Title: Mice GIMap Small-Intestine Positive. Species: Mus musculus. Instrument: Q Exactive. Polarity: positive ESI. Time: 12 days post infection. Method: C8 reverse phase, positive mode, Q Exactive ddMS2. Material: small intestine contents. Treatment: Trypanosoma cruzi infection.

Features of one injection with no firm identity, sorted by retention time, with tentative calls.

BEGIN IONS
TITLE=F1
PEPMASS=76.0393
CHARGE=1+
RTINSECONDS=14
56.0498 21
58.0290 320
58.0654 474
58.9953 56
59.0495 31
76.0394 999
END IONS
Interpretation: C2H6NO2+; most likely C2H5NO2 as [M+H]+. No structure assigned.

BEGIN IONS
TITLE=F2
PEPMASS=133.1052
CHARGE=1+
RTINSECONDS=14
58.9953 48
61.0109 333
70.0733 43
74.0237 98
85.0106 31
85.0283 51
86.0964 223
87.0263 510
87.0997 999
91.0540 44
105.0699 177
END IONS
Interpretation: The ion is C6H14NO2+. The selected precursor is its M+1 isotope peak.

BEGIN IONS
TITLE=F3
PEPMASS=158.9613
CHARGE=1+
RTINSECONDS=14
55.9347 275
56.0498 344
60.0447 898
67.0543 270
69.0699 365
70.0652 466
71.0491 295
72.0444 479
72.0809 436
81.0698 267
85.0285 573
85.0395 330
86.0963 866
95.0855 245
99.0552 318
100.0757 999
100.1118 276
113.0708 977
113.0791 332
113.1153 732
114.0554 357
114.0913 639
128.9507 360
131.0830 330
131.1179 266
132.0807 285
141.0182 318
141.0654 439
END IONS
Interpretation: Probably not a sample metabolite as such: iron adduct ion, FeC3H5NO3+. A better scan would help confirm this.

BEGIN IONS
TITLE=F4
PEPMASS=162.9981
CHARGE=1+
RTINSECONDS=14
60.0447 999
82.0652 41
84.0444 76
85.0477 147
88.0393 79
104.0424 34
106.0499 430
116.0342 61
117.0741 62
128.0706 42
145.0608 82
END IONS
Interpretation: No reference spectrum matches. Formula: undetermined.

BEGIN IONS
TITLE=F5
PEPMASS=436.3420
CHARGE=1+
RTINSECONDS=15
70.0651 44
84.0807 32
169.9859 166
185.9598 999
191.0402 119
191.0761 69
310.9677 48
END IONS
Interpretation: The ion is C26H46NO4+. A better scan would help confirm this. Some main peaks are unassigned, so the spectrum may be mixed.

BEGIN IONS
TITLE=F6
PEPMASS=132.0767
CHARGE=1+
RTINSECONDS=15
86.0964 122
87.0554 45 C3H7N2O+ (CH3NO lost)
90.0550 999 C3H8NO2+ (CH2N2 lost)
132.0768 492 precursor
END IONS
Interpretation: [M+H]+ of C4H9N3O2, probably Creatine, CN(CC(=O)O)C(=N)N. Likely class: Carboxylic acids and derivatives.
Ranked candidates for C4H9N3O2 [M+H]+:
- Creatine, CN(CC(=O)O)C(=N)N (0.89)
- something else (0.11)

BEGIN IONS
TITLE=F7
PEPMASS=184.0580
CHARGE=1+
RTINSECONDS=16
70.0653 117 C4H8N+
139.0368 48 C5H8NaO3+ (CH3NO lost)
152.0319 62 C5H7NNaO3+ (CH4O lost)
166.0475 999 C6H9NNaO3+ (H2O lost)
184.0586 260 precursor
END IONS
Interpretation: [M+Na]+ of C6H11NO4, probably Glutamic acid gamma methyl ester, COC(=O)CCC(N)C(=O)O. Likely class: Carboxylic acids and derivatives. Another ion of the same compound would help confirm this.

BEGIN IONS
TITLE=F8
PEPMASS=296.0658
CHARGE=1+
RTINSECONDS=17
60.0810 31
86.0964 222 C5H12N+
104.1070 999 C5H14NO+ choline
160.0346 31
169.9858 78
181.9791 33
236.9924 347 C5H11KO6P+ (*CCOP(=O)([O-])OCC(O)CO)
296.0660 546 precursor
END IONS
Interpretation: [M+K]+ of C8H20NO6P, probably Glycero-3-phosphocholine, C[N+](C)(C)CCOP(=O)([O-])OCC(O)CO.
Ranked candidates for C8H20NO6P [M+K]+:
- Glycero-3-phosphocholine, C[N+](C)(C)CCOP(=O)([O-])OCC(O)CO (0.78)
- something else (0.22)

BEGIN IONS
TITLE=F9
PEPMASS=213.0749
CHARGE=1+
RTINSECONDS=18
70.0652 504 C4H8N+
83.0216 33
83.0604 59 C4H7N2+
93.0448 52 C5H5N2+
110.0713 999 C5H8N3+
116.0706 94 C5H10NO2+ (CH4KN3 lost)
122.0714 57 C6H8N3+ (H6KNO2 lost)
156.0768 120 C6H10N3O2+ (H4KN lost)
167.0031 42
167.0926 35
171.0254 41
185.0138 44
185.0294 50
195.0881 70
196.0484 171 C6H11KN3O2+ (NH3 lost)
199.0188 32
213.0757 115 precursor
END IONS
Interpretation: Tentatively Arginine, NC(N)=NCCCC(N)C(=O)O or a related isomer (C6H14N4O2, [M+K]+). A better scan would help confirm this.
Ranked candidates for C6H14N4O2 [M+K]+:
- Arginine, NC(N)=NCCCC(N)C(=O)O (0.30)
- something else (0.70)

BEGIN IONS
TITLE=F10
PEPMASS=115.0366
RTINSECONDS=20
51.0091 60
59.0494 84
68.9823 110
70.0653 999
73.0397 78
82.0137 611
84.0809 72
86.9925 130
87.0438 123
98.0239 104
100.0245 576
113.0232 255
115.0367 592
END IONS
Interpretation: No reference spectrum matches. Formula: undetermined. Small ions: 73.0397 C2H5N2O+, 59.0494 C3H7O+.

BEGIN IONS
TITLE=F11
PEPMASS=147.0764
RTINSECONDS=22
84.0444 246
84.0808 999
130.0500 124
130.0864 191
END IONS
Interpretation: The ion is C5H11N2O3+.

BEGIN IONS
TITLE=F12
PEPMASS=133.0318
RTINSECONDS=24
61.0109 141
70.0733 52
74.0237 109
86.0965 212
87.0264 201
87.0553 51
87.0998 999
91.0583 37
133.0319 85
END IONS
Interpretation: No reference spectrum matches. Formula: undetermined. Neutral losses: CH2O2 to 87.0264. Small ions: 87.0553 C3H7N2O+.

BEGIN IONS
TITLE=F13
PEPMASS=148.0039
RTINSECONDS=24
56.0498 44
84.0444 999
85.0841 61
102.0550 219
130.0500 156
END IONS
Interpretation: The ion is C2H7NNaO3S+. Another ion of the same compound would help confirm this. Some main peaks are unassigned, so the spectrum may be mixed.

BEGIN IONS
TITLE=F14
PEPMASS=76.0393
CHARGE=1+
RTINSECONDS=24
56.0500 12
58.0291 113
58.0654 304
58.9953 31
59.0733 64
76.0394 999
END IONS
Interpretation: C2H6NO2+; most likely C2H5NO2 as [M+H]+. No structure assigned.

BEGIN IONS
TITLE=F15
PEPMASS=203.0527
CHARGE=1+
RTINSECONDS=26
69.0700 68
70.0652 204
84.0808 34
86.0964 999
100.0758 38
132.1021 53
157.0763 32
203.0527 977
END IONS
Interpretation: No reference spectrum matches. Formula: undetermined.

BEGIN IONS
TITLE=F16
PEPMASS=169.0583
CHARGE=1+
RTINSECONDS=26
68.9822 42
70.0652 380 C4H8N+ (CH2NNaO3 lost)
72.0444 50 C3H6NO+ (C2H4NNaO2 lost)
72.0809 34
82.0138 61
84.0444 72 C4H6NO+ (CH4NNaO2 lost)
86.9926 44
98.0601 48 C5H8NO+ (H2NNaO2 lost)
99.0552 49 C4H7N2O+ (CH3NaO2 lost)
100.0242 75
100.0756 38
110.0089 109
118.0346 41
121.0841 158
123.0554 64
123.0912 36
124.0373 67 C4H7NNaO2+ (CH3NO lost)
128.0193 253
141.0657 37
141.1022 43
146.0300 45
151.0479 999 C5H8N2NaO2+ (H2O lost)
151.0862 45
152.0320 428 C5H7NNaO3+ (NH3 lost)
152.0686 111
169.0597 214 precursor
END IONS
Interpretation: C5H10N2NaO3+; most likely C5H10N2O3 as [M+Na]+. No structure assigned. A better scan would help confirm this.
Ranked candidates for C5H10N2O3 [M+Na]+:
- Glutamine, NC(=O)CCC(N)C(=O)O (0.48)
- Isoglutamine, NC(=O)C(N)CCC(=O)O (0.04)
- something else (0.48)

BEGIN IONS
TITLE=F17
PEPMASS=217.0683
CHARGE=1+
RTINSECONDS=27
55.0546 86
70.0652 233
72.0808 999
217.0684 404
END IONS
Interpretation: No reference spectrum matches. Formula: undetermined. Small ions: 70.0652 C4H8N+, 55.0546 C4H7+. Possible markers: 70.0652 (proline immonium).

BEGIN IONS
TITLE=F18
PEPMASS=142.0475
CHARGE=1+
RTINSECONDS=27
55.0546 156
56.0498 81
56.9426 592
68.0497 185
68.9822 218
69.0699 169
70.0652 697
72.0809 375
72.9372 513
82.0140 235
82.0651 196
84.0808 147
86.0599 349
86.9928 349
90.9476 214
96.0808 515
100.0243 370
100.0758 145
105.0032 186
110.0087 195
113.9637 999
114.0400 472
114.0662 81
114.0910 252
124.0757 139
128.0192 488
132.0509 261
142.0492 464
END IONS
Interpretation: Ion formula probably C4H9NNaO3+. A better scan would help confirm this. Some main peaks are unassigned, so the spectrum may be mixed.

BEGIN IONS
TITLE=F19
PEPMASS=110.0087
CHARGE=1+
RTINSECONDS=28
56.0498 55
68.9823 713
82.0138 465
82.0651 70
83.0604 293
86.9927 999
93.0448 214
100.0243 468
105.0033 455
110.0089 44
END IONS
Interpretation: Probably not a sample metabolite as such: magnesium adduct ion, MgC3H4NO2+.
